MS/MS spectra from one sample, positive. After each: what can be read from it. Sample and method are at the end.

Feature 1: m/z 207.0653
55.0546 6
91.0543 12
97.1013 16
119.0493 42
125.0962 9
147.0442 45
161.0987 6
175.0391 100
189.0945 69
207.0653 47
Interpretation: Likely Sinapic acid, COc1cc(C=CC(=O)O)cc(OC)c1O or a close isomer (C11H12O5, [M+H-H2O]+). The spectrum may be mixed. Eluted at 296 s. CE 30.
Peaks:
  207.0653: C11H11O4+ (precursor)
  175.0391: C10H7O3+
  147.0442: C9H7O2+
  119.0493: C8H7O+
  91.0543: C7H7+
  55.0546: C4H7+
Possible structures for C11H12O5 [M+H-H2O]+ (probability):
  Sinapic acid, COc1cc(C=CC(=O)O)cc(OC)c1O, p=23%
  3-hydroxy-1-(4-hydroxy-3,5-dimethoxyphenyl)prop-2-en-1-one, COc1cc(C(=O)C=CO)cc(OC)c1O, p=4%
  none of these, p=73%

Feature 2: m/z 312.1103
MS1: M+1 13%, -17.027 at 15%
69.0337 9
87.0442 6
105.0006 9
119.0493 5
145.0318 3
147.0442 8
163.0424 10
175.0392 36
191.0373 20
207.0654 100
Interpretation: Ion formula probably C11H22NO7S+. Eluted at 358 s. CE 30.
Peaks:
  207.0654: C11H11O4+
  191.0373: C7H11O4S+
  175.0392: C10H7O3+
  163.0424: C6H11O3S+
  147.0442: C9H7O2+
  119.0493: C8H7O+
  105.0006: C3H5O2S+
  87.0442: C4H7O2+
  69.0337: C4H5O+

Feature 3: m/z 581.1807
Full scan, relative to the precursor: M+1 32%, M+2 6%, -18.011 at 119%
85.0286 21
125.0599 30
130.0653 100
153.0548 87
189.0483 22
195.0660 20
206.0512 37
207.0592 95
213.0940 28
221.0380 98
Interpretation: Fragments with one fitting formula: 153.0548 C8H9O3+, 130.0653 C9H8N+, 125.0599 C7H9O2+, 85.0286 C4H5O2+. No confident formula. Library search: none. Eluted at 368 s. CE 30.

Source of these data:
Organism or sample type: Arabidopsis thaliana
MS platform: Thermo Q Exactive HF hybrid Orbitrap
Material: plant tissue
Method: HILIC amide, positive mode
Title: Arabidopsis Nit1 knockout metabolomics
Repository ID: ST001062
